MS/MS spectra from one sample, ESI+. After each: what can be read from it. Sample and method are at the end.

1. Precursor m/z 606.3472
83.0854 [22] "C6H11+", 97.1011 [25] "C7H13+", 107.0854 [7] "C8H11+", 111.0804 [14] "C7H11O+", 125.0960 [46] "C8H13O+",
139.0752 [9] "C8H11O2+", 153.0909 [14] "C9H13O2+", 157.0857 [10] "C8H13O3+", 171.1013 [10] "C9H15O3+", 175.0963 [26] "C8H15O4+",
189.1120 [56] "C9H17O4+", 213.1119 [49] "C11H17O4+", 227.1275 [100] "C12H19O4+", 245.1379 [13] "C12H21O5+", 365.1953 [8],
383.2060 [42] "C20H31O7+", 397.2216 [21] "C21H33O7+", 401.2165 [54] "C20H33O8+", 415.2323 [30] "C21H35O8+", 535.2897 [11] "C29H43O9+ (H9NO3 lost)",
553.3005 [25] "C29H45O10+ (2 H2O + NH3 lost)", 571.3105 [23] "C29H47O11+ (H2O + NH3 lost)"
-> Tentative composition C29H52NO12+. Elutes at 5.6 min.

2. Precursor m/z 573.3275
59.0494 [25] "C3H7O+", 81.0699 [33] "C6H9+", 83.0854 [19] "C6H11+", 95.0855 [40] "C7H11+", 97.1012 [56] "C7H13+",
107.0854 [32] "C8H11+", 123.0803 [97] "C8H11O+", 125.0960 [97] "C8H13O+", 141.0909 [26] "C8H13O2+", 143.1063 [23] "C8H15O2+",
151.0752 [25] "C9H11O2+", 153.0908 [23] "C9H13O2+", 187.0964 [30] "C9H15O4+", 189.1120 [100] "C9H17O4+", 227.1275 [93] "C12H19O4+",
243.1221 [26] "C12H19O5+", 245.1377 [23] "C12H21O5+", 369.2268 [61] "C20H33O6+", 385.2216 [35] "C20H33O7+", 387.2375 [20] "C20H35O7+",
413.2166 [57] "C21H33O8+", 555.3161 [62] "C29H47O10+ (H2O lost)"
-> Tentative composition C29H49O11+. This ion alone may not settle the call. Estimated probability 0.64. Elutes at 5.5 min.

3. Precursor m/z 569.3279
55.0544 [5] "C4H7+", 67.0544 [5] "C5H7+", 81.0698 [6] "C6H9+", 83.0853 [6] "C6H11+", 93.0699 [5] "C7H9+",
95.0855 [7] "C7H11+", 97.1012 [11] "C7H13+", 99.0441 [7] "C5H7O2+", 107.0855 [9] "C8H11+", 109.1012 [5] "C8H13+",
123.0802 [6] "C8H11O+", 125.0960 [19] "C8H13O+", 143.1068 [4] "C8H15O2+", 153.0910 [5] "C9H13O2+", 165.0907 [4] "C10H13O2+",
183.1003 [5], 189.1125 [10] "C9H17O4+", 211.0938 [5] "C9H16NaO4+", 227.1276 [10] "C12H19O4+", 381.2256 [13],
409.2183 [18] "C20H34NaO7+", 569.3298 [100] "precursor"
-> Tentative composition C28H50NaO10+. Elutes at 5.6 min.

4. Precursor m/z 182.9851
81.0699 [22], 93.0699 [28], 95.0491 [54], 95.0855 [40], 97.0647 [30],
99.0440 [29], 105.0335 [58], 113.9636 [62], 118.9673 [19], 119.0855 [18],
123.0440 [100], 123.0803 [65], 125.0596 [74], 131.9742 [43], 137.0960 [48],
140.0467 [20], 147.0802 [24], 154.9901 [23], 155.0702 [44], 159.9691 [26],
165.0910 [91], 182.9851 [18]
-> Likely iron adduct ion: FeC5H7N2O2+. A better scan would help confirm this. Estimated probability 0.92. Elutes at 5.6 min.

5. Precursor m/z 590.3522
59.0494 [22] "C3H7O+", 81.0699 [28] "C6H9+", 95.0855 [26] "C7H11+", 97.1011 [41] "C7H13+", 107.0854 [23] "C8H11+",
123.0803 [75] "C8H11O+", 125.0960 [84] "C8H13O+", 137.0598 [41] "C8H9O2+", 141.0909 [23] "C8H13O2+", 143.1065 [16] "C8H15O2+",
151.0751 [24] "C9H11O2+", 171.1014 [16] "C9H15O3+", 187.0964 [33] "C9H15O4+", 189.1120 [90] "C9H17O4+", 227.1275 [100] "C12H19O4+",
243.1218 [24] "C12H19O5+", 245.1374 [25] "C12H21O5+", 369.2267 [57] "C20H33O6+", 385.2218 [36] "C20H33O7+", 387.2379 [20] "C20H35O7+",
413.2164 [65] "C21H33O8+", 555.3162 [77] "C29H47O10+ (H2O + NH3 lost)"
-> Tentative composition C29H52NO11+. Estimated probability 0.67. Elutes at 5.5 min.

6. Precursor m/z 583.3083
55.0546 [2] "C4H7+", 81.0697 [1] "C6H9+", 83.0855 [3] "C6H11+", 97.1011 [4] "C7H13+", 99.0440 [2] "C5H7O2+",
107.0854 [2] "C8H11+", 111.0804 [2] "C7H11O+", 123.0415 [6] "C5H8NaO2+", 125.0960 [6] "C8H13O+", 175.0967 [1] "C8H15O4+",
183.0992 [3] "C8H16NaO3+", 189.1120 [4] "C9H17O4+", 197.0784 [3] "C8H14NaO4+", 211.0939 [7] "C9H16NaO4+", 213.1116 [3] "C11H17O4+",
227.1275 [6] "C12H19O4+", 395.2033 [14] "C19H32NaO7+", 396.2073 [2], 409.2185 [7] "C20H34NaO7+", 423.1962 [5],
437.2134 [2] "C21H34NaO8+", 583.3073 [100] "precursor"
-> Tentative composition C28H48NaO11+. Estimated probability 0.57. Elutes at 5.5 min.

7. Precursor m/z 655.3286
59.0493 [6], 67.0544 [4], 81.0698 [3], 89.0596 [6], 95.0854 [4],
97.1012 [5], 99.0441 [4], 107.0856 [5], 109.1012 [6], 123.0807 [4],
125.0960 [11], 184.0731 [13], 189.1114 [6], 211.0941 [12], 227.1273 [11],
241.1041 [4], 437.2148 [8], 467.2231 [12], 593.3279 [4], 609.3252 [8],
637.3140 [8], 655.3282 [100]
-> By mass alone: 125.0960 C8H13O+, 123.0807 C8H11O+, 109.1012 C8H13+, 107.0856 C8H11+, 99.0441 C5H7O2+, 97.1012 C7H13+, 95.0854 C7H11+, 89.0596 C4H9O2+, 81.0698 C6H9+, 67.0544 C5H7+, 59.0493 C3H7O+. Formula: undetermined. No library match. Elutes at 5.6 min.

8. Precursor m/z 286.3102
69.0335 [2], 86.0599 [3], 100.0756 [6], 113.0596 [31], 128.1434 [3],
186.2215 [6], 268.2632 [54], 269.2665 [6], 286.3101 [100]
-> Tentative composition C18H40NO+. Elutes at 5.6 min.

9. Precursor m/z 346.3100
58.0653 [11] "C3H8N+", 71.0491 [4] "C4H7O+", 81.0699 [5] "C6H9+", 83.0855 [5] "C6H11+", 91.0542 [32] "C7H7+",
93.0697 [4] "C7H9+", 95.0855 [7] "C7H11+", 107.0854 [4] "C8H11+", 109.1012 [4] "C8H13+", 111.0803 [4] "C7H11O+",
113.0597 [4], 118.0861 [36], 119.0857 [5] "C9H11+", 123.0797 [3] "C8H11O+", 127.1117 [5] "C8H15O+",
147.1162 [3] "C11H15+", 155.1066 [8], 175.0963 [7], 230.2481 [6] "C14H32NO+", 251.2017 [4],
254.2478 [23] "C16H32NO+ (C7H8 lost)", 346.3083 [100] "precursor"
-> Ion C23H40NO+, likely [M]+ of C23H40NO; structure open. Likely class: Benzene and substituted derivatives. A better scan would help confirm this. Estimated probability 0.81. Elutes at 5.6 min.
Structure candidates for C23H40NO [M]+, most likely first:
CC(=O)CCCCCCCCCCCC[N+](C)(C)Cc1ccccc1 (0.39)
other (0.61)

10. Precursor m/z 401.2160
55.0545 [30] "C4H7+", 67.0544 [11] "C5H7+", 69.0699 [14] "C5H9+", 83.0855 [86] "C6H11+", 93.0699 [9] "C7H9+",
97.1012 [54] "C7H13+", 101.0596 [11] "C5H9O2+", 107.0854 [15] "C8H11+", 111.0440 [20] "C6H7O2+", 111.0804 [40] "C7H11O+",
125.0960 [64] "C8H13O+", 129.0545 [27] "C6H9O3+", 147.0651 [21] "C6H11O4+", 157.0859 [16] "C8H13O3+", 175.0965 [57] "C8H15O4+",
183.1016 [14] "C10H15O3+", 189.1121 [54] "C9H17O4+", 201.1120 [43] "C10H17O4+", 213.1119 [25] "C11H17O4+", 227.1275 [27] "C12H19O4+",
383.2048 [12], 401.2181 [100] "precursor"
-> Tentative composition C20H33O8+. Estimated probability 0.70. Elutes at 5.6 min.

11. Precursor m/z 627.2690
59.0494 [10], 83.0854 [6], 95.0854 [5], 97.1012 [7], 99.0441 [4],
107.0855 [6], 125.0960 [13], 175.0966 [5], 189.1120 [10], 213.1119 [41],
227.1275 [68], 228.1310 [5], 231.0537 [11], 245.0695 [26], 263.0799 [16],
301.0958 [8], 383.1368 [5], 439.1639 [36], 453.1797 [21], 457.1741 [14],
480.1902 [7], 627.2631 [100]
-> By mass alone: 125.0960 C8H13O+, 107.0855 C8H11+, 99.0441 C5H7O2+, 97.1012 C7H13+, 95.0854 C7H11+, 83.0854 C6H11+, 59.0494 C3H7O+. Formula: undetermined. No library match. Elutes at 5.6 min.

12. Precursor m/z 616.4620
57.0338 [10] "C3H5O+", 59.0494 [100] "C3H7O+", 97.1012 [4], 99.0441 [3], 99.0804 [4] "C6H11O+",
115.0754 [7] "C6H11O2+", 117.0909 [48] "C6H13O2+", 123.0803 [4] "C8H11O+", 125.0960 [7] "C8H13O+", 175.1328 [21] "C9H19O3+",
189.1119 [5] "C9H17O4+", 227.1276 [8] "C12H19O4+", 233.1745 [8] "C12H25O4+"
-> [M+NH4]+ of C30H62O11, probably PPG (10), CC(O)COC(C)COC(C)COC(C)COC(C)COC(C)COC(C)COC(C)COC(C)COC(C)CO. Likely class: Organooxygen compounds. Estimated probability 0.78. Elutes at 5.5 min.
Structure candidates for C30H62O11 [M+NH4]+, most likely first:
PPG (10), CC(O)COC(C)COC(C)COC(C)COC(C)COC(C)COC(C)COC(C)COC(C)COC(C)CO (0.78)
CC(O)COC(C)COC(C)COC(C)COC(C)COCC(C)OCC(C)OCC(C)OCC(C)OCC(C)O (0.06)
other (0.16)

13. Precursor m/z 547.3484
55.0545 [18] "C4H7+", 67.0543 [10] "C5H7+", 79.0542 [10] "C6H7+", 81.0698 [8] "C6H9+", 83.0854 [17] "C6H11+",
97.1011 [61] "C7H13+", 107.0854 [22] "C8H11+", 125.0960 [100] "C8H13O+", 143.1066 [22] "C8H15O2+", 153.0909 [11] "C9H13O2+",
171.1014 [11] "C9H15O3+", 189.1120 [83] "C9H17O4+", 199.1328 [10] "C11H19O3+", 217.1432 [19] "C11H21O4+", 227.1275 [24] "C12H19O4+",
245.1381 [23] "C12H21O5+", 359.2425 [27] "C19H35O6+", 369.2266 [29] "C20H33O6+", 387.2374 [64] "C20H35O7+", 511.3268 [14] "C28H47O8+ (2 H2O lost)",
529.3375 [21] "C28H49O9+ (H2O lost)", 547.3560 [12]
-> Ion C28H51O10+, likely [M+H]+ of C28H50O10; structure open. Estimated probability 0.85. Elutes at 5.6 min.

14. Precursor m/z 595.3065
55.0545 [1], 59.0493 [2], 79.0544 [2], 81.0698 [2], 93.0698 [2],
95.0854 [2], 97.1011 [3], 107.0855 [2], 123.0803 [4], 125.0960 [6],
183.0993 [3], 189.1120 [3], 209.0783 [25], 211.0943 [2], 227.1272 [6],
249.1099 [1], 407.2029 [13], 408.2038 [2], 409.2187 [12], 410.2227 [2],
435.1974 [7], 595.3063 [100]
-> By mass alone: 125.0960 C8H13O+, 123.0803 C8H11O+, 107.0855 C8H11+, 97.1011 C7H13+, 95.0854 C7H11+, 93.0698 C7H9+, 81.0698 C6H9+, 79.0544 C6H7+, 59.0493 C3H7O+, 55.0545 C4H7+. Formula: undetermined. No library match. Elutes at 5.5 min.

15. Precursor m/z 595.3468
59.0494 [3] "C3H7O+", 81.0698 [2] "C6H9+", 83.0854 [3] "C6H11+", 85.0648 [2] "C5H9O+", 93.0697 [3] "C7H9+",
95.0854 [3] "C7H11+", 97.1013 [3] "C7H13+", 99.0439 [2] "C5H7O2+", 107.0855 [3] "C8H11+", 109.1011 [3] "C8H13+",
123.0416 [3] "C5H8NaO2+", 123.0800 [2] "C8H11O+", 125.0960 [6] "C8H13O+", 189.1121 [4] "C9H17O4+", 209.0785 [3] "C9H14NaO4+",
211.0942 [4] "C9H16NaO4+", 227.1273 [3] "C12H19O4+", 267.1190 [3], 293.1721 [3] "C15H26NaO4+", 351.2139 [14] "C18H32NaO5+",
407.2445 [9], 595.3469 [100] "precursor"
-> Tentative composition C30H52NaO10+. This ion alone may not settle the call. Estimated probability 0.51. Elutes at 5.6 min.

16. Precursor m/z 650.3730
67.0543 [10] "C5H7+", 83.0855 [10] "C6H11+", 97.1012 [23] "C7H13+", 107.0854 [11] "C8H11+", 109.1012 [17] "C8H13+",
123.0415 [7], 125.0960 [49] "C8H13O+", 153.0910 [8] "C9H13O2+", 171.1014 [12] "C9H15O3+", 173.1172 [20] "C9H17O3+",
189.1121 [61] "C9H17O4+", 227.1276 [100] "C12H19O4+", 228.1307 [7], 245.1378 [14] "C12H21O5+", 397.2213 [22] "C21H33O7+",
399.2371 [21] "C21H35O7+", 415.2325 [28] "C21H35O8+", 427.2324 [31] "C22H35O8+", 445.2430 [39] "C22H37O9+", 551.3211 [8] "C30H47O9+ (CH9NO4 lost)",
569.3320 [17] "C30H49O10+ (CH7NO3 lost)", 615.3369 [9] "C31H51O12+ (H2O + NH3 lost)"
-> Tentative composition C31H56NO13+. Elutes at 5.6 min.

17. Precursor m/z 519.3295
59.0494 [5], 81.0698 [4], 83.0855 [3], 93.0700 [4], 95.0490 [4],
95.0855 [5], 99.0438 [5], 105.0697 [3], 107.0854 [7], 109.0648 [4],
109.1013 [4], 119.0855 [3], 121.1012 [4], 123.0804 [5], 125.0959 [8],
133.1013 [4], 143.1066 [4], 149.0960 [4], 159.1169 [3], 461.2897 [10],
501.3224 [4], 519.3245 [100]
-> Ranked ion formulas (unconfirmed): C30H47O7+ 0.67; C28H48NaO7+ 0.25. If right, neutral C30H46O7, [M+H]+. If C30H47O7+: fragment formulas: 501.3224 C30H45O6+, 461.2897 C27H41O6+, 159.1169 C12H15+, 149.0960 C10H13O+, 143.1066 C8H15O2+, 133.1013 C10H13+, 125.0959 C8H13O+, 123.0804 C8H11O+, 121.1012 C9H13+, 119.0855 C9H11+, 109.1013 C8H13+, 109.0648 C7H9O+, 107.0854 C8H11+, 105.0697 C8H9+, 99.0438 C5H7O2+, 95.0855 C7H11+, 95.0490 C6H7O+, 93.0700 C7H9+, 83.0855 C6H11+, 81.0698 C6H9+, 59.0494 C3H7O+. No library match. Elutes at 5.5 min.

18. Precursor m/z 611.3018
55.0545 [1], 83.0854 [2] "C6H11+", 97.1011 [3] "C7H13+", 107.0854 [1] "C8H11+", 111.0804 [1] "C7H11O+",
125.0960 [5] "C8H13O+", 157.0859 [1], 171.1015 [1], 175.0964 [2] "C8H15O4+", 189.1120 [4] "C9H17O4+",
197.0783 [8] "C8H14NaO4+", 211.0939 [17] "C9H16NaO4+", 212.0974 [1], 213.1118 [4] "C11H17O4+", 227.1275 [8] "C12H19O4+",
249.1095 [1] "C12H18NaO4+", 401.2168 [1] "C20H33O8+", 423.1980 [21] "C20H32NaO8+", 424.2016 [2], 437.2140 [11] "C21H34NaO8+",
438.2175 [1], 611.3023 [100] "precursor"
-> Tentative composition C29H48NaO12+. Elutes at 5.6 min.

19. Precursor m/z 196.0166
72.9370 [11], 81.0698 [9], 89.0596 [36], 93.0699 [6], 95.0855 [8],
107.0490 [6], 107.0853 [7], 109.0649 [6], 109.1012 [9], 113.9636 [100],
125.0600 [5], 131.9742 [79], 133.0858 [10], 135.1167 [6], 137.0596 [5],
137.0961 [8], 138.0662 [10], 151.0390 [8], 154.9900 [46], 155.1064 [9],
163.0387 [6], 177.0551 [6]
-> Likely iron adduct ion: FeC6H10N3O+. Estimated probability 0.60. Elutes at 5.6 min.

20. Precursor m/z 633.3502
67.0543 [13] "C5H7+", 81.0699 [9] "C6H9+", 83.0856 [13] "C6H11+", 97.1011 [35] "C7H13+", 107.0853 [15] "C8H11+",
109.1012 [25] "C8H13+", 125.0960 [65] "C8H13O+", 153.0908 [10] "C9H13O2+", 155.1065 [11] "C9H15O2+", 171.1015 [11] "C9H15O3+",
173.1173 [21] "C9H17O3+", 189.1120 [78] "C9H17O4+", 227.1276 [100] "C12H19O4+", 228.1309 [10], 245.1383 [14] "C12H21O5+",
397.2214 [19] "C21H33O7+", 399.2377 [19] "C21H35O7+", 415.2327 [26] "C21H35O8+", 427.2324 [29] "C22H35O8+", 445.2427 [34] "C22H37O9+",
569.3303 [17] "C30H49O10+ (CH2O2 + H2O lost)", 615.3365 [12] "C31H51O12+ (H2O lost)"
-> Tentative composition C31H53O13+. This ion alone may not settle the call. Estimated probability 0.56. Elutes at 5.6 min.

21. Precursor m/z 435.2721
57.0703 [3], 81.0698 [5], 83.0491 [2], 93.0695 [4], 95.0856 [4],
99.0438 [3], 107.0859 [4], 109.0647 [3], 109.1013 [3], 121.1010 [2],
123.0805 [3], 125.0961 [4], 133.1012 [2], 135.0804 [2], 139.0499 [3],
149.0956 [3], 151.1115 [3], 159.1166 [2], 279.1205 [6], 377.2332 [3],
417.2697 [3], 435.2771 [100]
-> By mass alone: 159.1166 C12H15+, 151.1115 C10H15O+, 149.0956 C10H13O+, 139.0499 C6H7N2O2+, 135.0804 C9H11O+, 133.1012 C10H13+, 125.0961 C8H13O+, 123.0805 C8H11O+, 121.1010 C9H13+, 109.1013 C8H13+, 109.0647 C7H9O+, 107.0859 C8H11+, 99.0438 C5H7O2+, 95.0856 C7H11+, 93.0695 C7H9+, 83.0491 C5H7O+, 81.0698 C6H9+, 57.0703 C4H9+. Formula: undetermined. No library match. Elutes at 5.5 min.

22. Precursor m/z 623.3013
81.0699 [2] "C6H9+", 95.0855 [2] "C7H11+", 97.1011 [4] "C7H13+", 107.0856 [2] "C8H11+", 123.0414 [2] "C5H8NaO2+",
123.0803 [3] "C8H11O+", 125.0960 [8] "C8H13O+", 135.1167 [1] "C10H15+", 153.0909 [2] "C9H13O2+", 163.1116 [3] "C11H15O+",
171.1021 [1] "C9H15O3+", 189.1120 [6] "C9H17O4+", 209.0782 [29] "C9H14NaO4+", 211.0939 [10] "C9H16NaO4+", 227.1275 [11] "C12H19O4+",
249.1100 [2] "C12H18NaO4+", 397.2228 [1] "C21H33O7+", 435.1971 [17] "C21H32NaO8+", 436.1995 [2], 437.2140 [13] "C21H34NaO8+",
438.2149 [1], 623.3015 [100] "precursor"
-> Tentative composition C30H48NaO12+. Estimated probability 0.58. Elutes at 5.6 min.

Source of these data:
Source given for the study: built environment
Acquired on: Q Exactive
Preparation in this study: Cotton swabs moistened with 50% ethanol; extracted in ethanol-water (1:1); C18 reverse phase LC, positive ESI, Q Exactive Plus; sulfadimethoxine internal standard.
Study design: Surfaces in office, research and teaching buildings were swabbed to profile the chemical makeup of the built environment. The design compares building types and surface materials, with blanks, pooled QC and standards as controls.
Extract: 50% ethanol
Method: C18 positive ESI Q Exactive Plus
Setting: office building
Material: metal surface swab
Surface location: garbage_can
Title: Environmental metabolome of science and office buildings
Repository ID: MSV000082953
